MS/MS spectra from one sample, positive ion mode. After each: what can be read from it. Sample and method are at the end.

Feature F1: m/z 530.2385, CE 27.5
69.0343;161 C4H5O+
79.0550;142 C6H7+
81.0706;878 C6H9+
91.0550;168 C7H7+
97.0293;126 C5H5O2+
109.0652;321 C7H9O+
137.0598;999 C8H9O2+
143.0855;117 C11H11+
145.1012;189 C11H13+
173.0965;117 C12H13O+
201.1635;147 C15H21+
419.1842;241
437.1950;707
438.2018;234
449.1947;138
467.2086;209 C27H31O7+ loss of CH5NO2
495.2005;289
513.2117;910 C28H33O9+ loss of NH3
Assignment: C28H36NO9+; most likely C28H32O9 as [M+NH4]+. No structure assigned.
Structure candidates for C28H32O9 [M+NH4]+, most likely first: CC12CC3OC(=O)C1COC14OC5(C2C1=O)C(O)(CCC1C4CCC2CC=CC(=O)C21C)C(=O)OC35C, p=19%; Physalin M, CC1C(=O)OC2CC1(C)C1C(=O)C3(O)OC14C(O)(CCC1C3CC=C3C=CCC(=O)C31C)C(=O)OC24C, p=14%; CC1C(=O)OC2CC1(C)C1C(=O)C3(O)OC14C(O)(CCC1C3CC=C3CC=CC(=O)C31C)C(=O)OC24C, p=10%; none of these, p=57%

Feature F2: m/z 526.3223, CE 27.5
57.0344;180 C3H5O+
67.0551;152 C5H7+
69.0343;309 C4H5O+
73.0292;239 C3H5O2+
81.0705;352 C6H9+
85.0291;999 C4H5O2+
95.0861;441 C7H11+
97.0290;363 C5H5O2+
109.1016;542 C8H13+
115.0394;162 C5H7O3+
123.1171;601 C9H15+
127.0391;266 C6H7O3+
133.0496;235 C5H9O4+
137.1325;252 C10H17+
145.0496;491 C6H9O4+
163.0603;286 C6H11O5+
179.1796;571 C13H23+
197.1902;478 C13H25O+
Assignment: Tentatively CC(O)CCC1C(C)CC(OC2OC(COC3OCC(O)(CO)C3O)C(O)C(O)C2O)CC1(C)C or a related isomer (C24H44O11, [M+NH4]+).

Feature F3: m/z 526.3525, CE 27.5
81.0704;91 C6H9+
95.0862;158 C7H11+
105.0704;95 C8H9+
119.0860;92 C9H11+
155.0855;109 C12H11+
157.1012;164 C12H13+
169.1015;91 C13H13+
195.1177;98 C15H15+
207.1170;169 C16H15+
209.1323;171 C16H17+
221.1322;130 C17H17+
223.1483;123 C17H19+
263.1797;100 C20H23+
323.2007;117 C22H27O2+
403.2633;645
419.2945;109 C29H39O2+ loss of C3H9NO3
445.2735;397 C30H37O3+ loss of C2H11NO2
463.2841;999 C30H39O4+ loss of C2H9NO
Assignment: C32H48NO5+; most likely C32H44O5 as [M+NH4]+. No structure assigned.

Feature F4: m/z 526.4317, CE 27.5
57.0708;556 C4H9+
69.0707;97 C5H9+
69.0877;59
71.0863;555 C5H11+
85.1018;337 C6H13+
87.0447;45 C4H7O2+
89.0603;999
99.1173;83 C7H15+
113.1328;73 C8H17+
133.0861;660
167.0707;71 C9H11O3+
177.1123;212
221.1384;45
314.0786;68
327.2015;167 C14H31O8+ loss of C13H29N
353.1374;66
383.1485;136
509.4036;109
Assignment: Tentatively CCCCCCCCCCCCCOCCOCCOCCOCCOCCOCCOCCO or a related isomer (C27H56O8, [M+NH4]+). Class: Organooxygen compounds.
Structure candidates for C27H56O8 [M+NH4]+, most likely first: CCCCCCCCCCCCCOCCOCCOCCOCCOCCOCCOCCO, p=67%; CC(C)CCCCCCCCCCOCCOCCOCCOCCOCCOCCOCCO, p=4%; none of these, p=29%

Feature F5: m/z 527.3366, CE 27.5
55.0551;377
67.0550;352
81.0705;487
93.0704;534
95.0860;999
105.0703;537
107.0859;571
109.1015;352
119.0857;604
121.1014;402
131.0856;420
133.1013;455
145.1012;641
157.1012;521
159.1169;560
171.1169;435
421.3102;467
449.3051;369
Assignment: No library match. Ranked ion formulas (unconfirmed): C32H47O6+ (86% of fragment height). Under C32H47O6+: fragments: 449.3051 C30H41O3+, 421.3102 C29H41O2+, 171.1169 C13H15+, 159.1169 C12H15+, 157.1012 C12H13+, 145.1012 C11H13+, 133.1013 C10H13+, 131.0856 C10H11+, 121.1014 C9H13+, 119.0857 C9H11+, 109.1015 C8H13+, 107.0859 C8H11+, 105.0703 C8H9+, 95.0860 C7H11+, 93.0704 C7H9+, 81.0705 C6H9+, 67.0550 C5H7+, 55.0551 C4H7+.

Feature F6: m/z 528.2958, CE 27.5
55.0550;145 C4H7+
73.0290;148 C3H5O2+
79.0549;189 C6H7+
81.0704;328 C6H9+
91.0545;159 C7H7+
93.0703;158 C7H9+
105.0704;205 C8H9+
131.0856;144 C10H11+
137.0595;215 C8H9O2+
142.0776;178 C11H10+•
143.0858;325 C11H11+
147.0806;240 C10H11O+
157.1013;440 C12H13+
159.1168;999 C12H15+
199.1479;437 C15H19+
217.1590;198 C15H21O+
447.2530;159 C29H35O4+ loss of CH7NO3
475.2481;364 C30H35O5+ loss of 2 H2O + NH3
Assignment: Tentative composition C30H42NO7+.

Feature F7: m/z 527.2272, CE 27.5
91.0548;78 C7H7+
105.0703;86 C8H9+
109.0651;67 C7H9O+
117.0701;67 C9H9+
131.0856;81 C10H11+
143.0857;80 C11H11+
145.1012;79 C11H13+
155.0855;123 C12H11+
159.1170;82 C12H15+
169.1013;108 C13H13+
173.0961;76 C12H13O+
187.1118;88 C13H15O+
421.2013;72 C26H29O5+ loss of C3H6O4
439.2114;999 C26H31O6+ loss of C3H4O3
440.2146;111
467.2067;161 C27H31O7+ loss of C2H4O2
485.2169;144 C27H33O8+ loss of C2H2O
527.2276;730 C29H35O9+ precursor
Assignment: C29H35O9+; most likely C29H34O9 as [M+H]+. No structure assigned.

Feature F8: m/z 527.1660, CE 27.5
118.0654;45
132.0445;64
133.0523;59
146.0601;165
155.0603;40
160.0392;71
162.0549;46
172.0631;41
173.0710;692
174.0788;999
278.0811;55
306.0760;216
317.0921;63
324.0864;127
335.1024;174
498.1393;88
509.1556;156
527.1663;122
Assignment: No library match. Ranked ion formulas (unconfirmed): C26H27N2O10+ (94% of fragment height). Under C26H27N2O10+: peaks explained: 509.1556 C26H25N2O9+, 498.1393 C25H24NO10+, 335.1024 C19H15N2O4+, 324.0864 C18H14NO5+, 317.0921 C19H13N2O3+, 306.0760 C18H12NO4+, 278.0811 C17H12NO3+, 173.0710 C10H9N2O+, 162.0549 C9H8NO2+, 160.0392 C9H6NO2+, 155.0603 C10H7N2+, 146.0601 C9H8NO+, 132.0445 C8H6NO+, 118.0654 C8H8N+. Precursor loses H2O to 509.1556, C8H13NO5 to 324.0864.

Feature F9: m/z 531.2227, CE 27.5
79.0549;164 C6H7+
81.0706;763 C6H9+
91.0548;162 C7H7+
95.0861;173 C7H11+
109.0652;397 C7H9O+
123.0807;171 C8H11O+
137.0598;999 C8H9O2+
209.0961;118 C15H13O+
337.1442;145 C21H21O4+ loss of C7H14O6
397.1647;137 C23H25O6+ loss of C5H10O4
417.1693;194 C26H25O5+ loss of C2H10O5
435.1803;878 C26H27O6+ loss of C2H8O4
451.2118;120 C27H31O6+ loss of CH4O4
453.1909;569 C26H29O7+ loss of C2H6O3
471.2004;176
477.1909;141 C28H29O7+ loss of 3 H2O
495.2014;299 C28H31O8+ loss of 2 H2O
513.2111;170
Assignment: C28H35O10+; most likely C28H34O10 as [M+H]+. No structure assigned.
Structure candidates for C28H34O10 [M+H]+, most likely first: CC1=CC(C2OC34C(=O)CC5(O)CC67OC(=O)CC6OC(C)(C)C7CC(O)C5C35OC5CC4C2C)OC1=O (in silico), p=12%; CC1=CC2(CC(C)C3CC4OC45C4C(O)CC6C(C)(C)OC7CC(=O)OC76CC4(O)CC(=O)C35O2)OC1=O, p=6%; none of these, p=82%

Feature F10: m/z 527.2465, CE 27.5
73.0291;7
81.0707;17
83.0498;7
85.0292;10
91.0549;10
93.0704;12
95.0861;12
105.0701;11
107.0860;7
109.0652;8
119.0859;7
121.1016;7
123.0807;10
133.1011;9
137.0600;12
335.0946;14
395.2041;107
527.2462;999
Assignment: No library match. Ranked ion formulas (unconfirmed): C24H40NaO11+ (70% of fragment height); C30H39O6S+ (73% of fragment height). Precursor loses C5H8O4 to 395.2041. Low-mass fragments fit 137.0600 C8H9O2+, 133.1011 C10H13+, 123.0807 C8H11O+, 121.1016 C9H13+, 119.0859 C9H11+, 109.0652 C7H9O+, 107.0860 C8H11+, 105.0701 C8H9+, 95.0861 C7H11+, 93.0704 C7H9+.

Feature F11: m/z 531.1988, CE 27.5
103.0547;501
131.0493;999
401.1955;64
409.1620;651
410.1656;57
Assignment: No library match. Ranked ion formulas (unconfirmed): C29H32NaO8+ (80% of fragment height). Low-mass fragments fit 103.0547 C8H7+.

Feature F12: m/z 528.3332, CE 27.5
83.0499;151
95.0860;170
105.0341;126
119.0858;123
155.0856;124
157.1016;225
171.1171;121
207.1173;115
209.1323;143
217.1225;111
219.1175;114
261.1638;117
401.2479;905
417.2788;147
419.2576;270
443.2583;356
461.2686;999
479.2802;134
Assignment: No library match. Ranked ion formulas (unconfirmed): C31H46NO6+ (96% of fragment height). Low-mass fragments fit 171.1171 C13H15+, 157.1016 C12H13+, 155.0856 C12H11+, 119.0858 C9H11+, 95.0860 C7H11+.

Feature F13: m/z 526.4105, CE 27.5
55.0551;138 C4H7+
57.0343;128 C3H5O+
67.0551;999 C5H7+
69.0708;149 C5H9+
79.0550;106 C6H7+
81.0706;451 C6H9+
83.0862;142 C6H11+
89.0604;194
91.0549;113 C7H7+
93.0705;114 C7H9+
95.0860;326 C7H11+
109.1015;710 C8H13+
119.0861;74 C9H11+
133.0863;108
173.1173;192 C9H17O3+
229.1435;657 C12H21O4+
337.2736;719 C21H37O3+ loss of C9H19NO3
491.3730;472 C30H51O5+ loss of H2O + NH3
Assignment: Tentative composition C30H56NO6+.

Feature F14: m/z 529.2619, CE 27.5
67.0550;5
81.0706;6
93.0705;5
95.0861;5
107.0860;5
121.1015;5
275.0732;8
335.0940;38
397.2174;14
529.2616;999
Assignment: C24H42NaO11+; most likely C24H42O11 as [M+Na]+. No structure assigned.

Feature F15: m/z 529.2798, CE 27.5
69.0343;99 C4H5O+
69.0832;143
79.0549;168 C6H7+
81.0705;921 C6H9+
91.0548;92 C7H7+
95.0861;64 C7H11+
105.0703;73 C8H9+
109.0653;247 C7H9O+
119.0859;73 C9H11+
137.0598;999 C8H9O2+
143.0858;64 C11H11+
145.1015;78 C11H13+
155.0856;72 C12H11+
173.0963;78 C12H13O+
357.1697;86 C21H25O5+ loss of C9H16O3
393.2069;90 C25H29O4+ loss of C5H12O4
451.2101;191
493.2200;106
Assignment: C30H41O8+; most likely C30H40O8 as [M+H]+. No structure assigned.

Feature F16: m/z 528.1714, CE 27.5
83.0497;223 C5H7O+
95.0498;270 C6H7O+
111.0444;221 C6H7O2+
163.0390;671 C9H7O3+
167.0702;204 C9H11O3+
181.0648;228 C13H9O+
197.0596;404 C13H9O2+
213.0547;999 C13H9O3+
227.0707;437 C14H11O3+
241.0491;257 C14H9O4+
255.0650;331 C15H11O4+
259.0609;259 C14H11O5+
273.0757;276 C15H13O5+
283.0601;399 C16H11O5+
292.0966;239
301.0703;837 C16H13O6+
320.0909;427
493.1331;835
Assignment: Tentative composition C23H30NO13+.

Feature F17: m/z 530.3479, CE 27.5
93.0705;68 C7H9+
95.0861;116 C7H11+
105.0703;78 C8H9+
119.0859;70 C9H11+
133.1015;58 C10H13+
155.0858;70 C12H11+
157.1012;73 C12H13+
169.1015;62 C13H13+
193.1012;65 C15H13+
195.1171;62 C15H15+
207.1171;108 C16H15+
209.1324;80 C16H17+
221.1328;116 C17H17+
305.1903;72
323.2006;84 C22H27O2+
445.2743;217 C30H37O3+ loss of CH11NO3
463.2845;999 C30H39O4+ loss of CH9NO2
464.2880;109
Assignment: Tentative composition C31H48NO6+.

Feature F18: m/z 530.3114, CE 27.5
105.0702;130 C8H9+
107.0860;152 C8H11+
119.0859;130 C9H11+
121.0652;164 C8H9O+
131.0856;124 C10H11+
133.1012;138 C10H13+
135.0806;240 C9H11O+
149.0963;157 C10H13O+
159.0805;347 C11H11O+
161.0964;152 C11H13O+
277.1581;134
305.1530;191
323.1640;597 C21H23O3+
341.1748;999 C21H25O4+ loss of C9H19NO3
441.2423;159 C30H33O3+ loss of H11NO4
459.2536;310 C30H35O4+ loss of H9NO3
477.2640;624 C30H37O5+ loss of 2 H2O + NH3
495.2753;253 C30H39O6+ loss of H2O + NH3
Assignment: Tentative composition C30H44NO7+.

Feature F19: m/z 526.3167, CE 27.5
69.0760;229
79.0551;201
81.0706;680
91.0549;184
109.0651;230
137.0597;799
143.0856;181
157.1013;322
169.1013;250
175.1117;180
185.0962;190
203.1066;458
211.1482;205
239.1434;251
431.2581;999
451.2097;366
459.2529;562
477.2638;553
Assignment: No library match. No confident formula. Low-mass fragments fit 169.1013 C13H13+, 157.1013 C12H13+, 143.0856 C11H11+, 109.0651 C7H9O+, 91.0549 C7H7+. Often a marker: 91.0549 (benzyl or tropylium); isomers are possible.

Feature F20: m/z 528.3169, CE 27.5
67.0551;134 C5H7+
81.0707;188 C6H9+
91.0549;138 C7H7+
93.0705;192 C7H9+
95.0861;220 C7H11+
105.0705;136 C8H9+
107.0860;137 C8H11+
111.0810;204 C7H11O+
119.0860;153 C9H11+
133.1016;134 C10H13+
145.1012;216 C11H13+
257.0919;254
285.0867;133
295.2058;141
313.2157;450
331.2265;999 C21H31O3+ loss of C6H15NO6
349.2368;446 C21H33O4+ loss of C6H13NO5
496.1709;213
Assignment: Tentative composition C27H46NO9+.

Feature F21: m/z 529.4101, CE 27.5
55.0551;521 C4H7+
57.0708;511 C4H9+
67.0551;682 C5H7+
69.0707;703 C5H9+
71.0864;323 C5H11+
79.0550;415 C6H7+
81.0706;999 C6H9+
83.0862;512 C6H11+
93.0704;440 C7H9+
95.0861;816 C7H11+
97.1017;323 C7H13+
107.0860;313 C8H11+
109.1015;382 C8H13+
121.1015;325 C9H13+
363.3254;364 C24H43O2+ loss of C6H14O5
399.3470;440 C24H47O4+ loss of C6H10O3
437.3638;376 C27H49O4+ loss of C3H8O3
455.3730;465 C27H51O5+ loss of C3H6O2
Assignment: Tentative composition C30H57O7+.

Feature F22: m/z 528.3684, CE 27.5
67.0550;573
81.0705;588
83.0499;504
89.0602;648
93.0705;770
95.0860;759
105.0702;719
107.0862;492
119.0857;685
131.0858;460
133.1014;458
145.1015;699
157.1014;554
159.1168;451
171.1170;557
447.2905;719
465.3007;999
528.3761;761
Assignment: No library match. No confident formula. Low-mass fragments fit 171.1170 C13H15+, 159.1168 C12H15+, 157.1014 C12H13+, 145.1015 C11H13+, 133.1014 C10H13+, 131.0858 C10H11+, 119.0857 C9H11+, 107.0862 C8H11+, 105.0702 C8H9+, 95.0860 C7H11+, 93.0705 C7H9+, 89.0602 C4H9O2+. Often a marker: 89.0602 (polyethylene glycol unit); isomers are possible.

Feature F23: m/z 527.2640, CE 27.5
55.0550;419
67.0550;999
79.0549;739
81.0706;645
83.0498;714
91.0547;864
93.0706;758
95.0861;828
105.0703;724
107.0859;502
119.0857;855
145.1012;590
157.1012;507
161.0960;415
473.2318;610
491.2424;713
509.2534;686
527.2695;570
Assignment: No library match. No confident formula. Precursor loses H2O to 509.2534. Low-mass fragments fit 161.0960 C11H13O+, 157.1012 C12H13+, 145.1012 C11H13+, 119.0857 C9H11+, 107.0859 C8H11+, 105.0703 C8H9+, 95.0861 C7H11+, 91.0547 C7H7+, 83.0498 C5H7O+. Often a marker: 91.0547 (benzyl or tropylium); isomers are possible.

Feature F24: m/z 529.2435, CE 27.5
67.0551;117 C5H7+
69.0343;166 C4H5O+
69.0554;126
79.0549;246 C6H7+
81.0706;999 C6H9+
91.0548;154 C7H7+
93.0706;132 C7H9+
105.0703;181 C8H9+
107.0861;115 C8H11+
109.0653;317 C7H9O+
119.0859;170 C9H11+
137.0598;823 C8H9O2+
145.1013;171 C11H13+
155.0853;116 C12H11+
159.1169;159 C12H15+
201.1639;180 C15H21+
405.2065;139 C26H29O4+ loss of C3H8O5
437.2314;180
Assignment: C29H37O9+; most likely C29H36O9 as [M+H]+. No structure assigned.

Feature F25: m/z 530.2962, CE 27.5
69.0343;196 C4H5O+
73.0293;162 C3H5O2+
81.0705;171 C6H9+
83.0862;289 C6H11+
85.0291;410 C4H5O2+
97.0289;223 C5H5O2+
105.0703;430 C8H9+
109.1015;240 C8H13+
115.0394;133 C5H7O3+
119.0860;267 C9H11+
127.0395;131 C6H7O3+
133.0496;147 C5H9O4+
145.0498;126 C6H9O4+
145.1013;767 C11H13+
201.1640;999 C15H21+
241.1944;169
287.2004;360 C19H27O2+
315.1956;256
Assignment: Tentative composition C26H44NO10+.
Structure candidates for C26H40O10 [M+NH4]+, most likely first: CC1=C(CCC2=CC(=O)OC2)C2(C)CC(O)CC(C)(COC3OC(CO)C(O)C(O)C3O)C2C(O)C1, p=10%; none of these, p=90%

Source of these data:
Species named by the depositors: Schisandra chinensis
Mass spectrometer: Q Exactive
Dataset: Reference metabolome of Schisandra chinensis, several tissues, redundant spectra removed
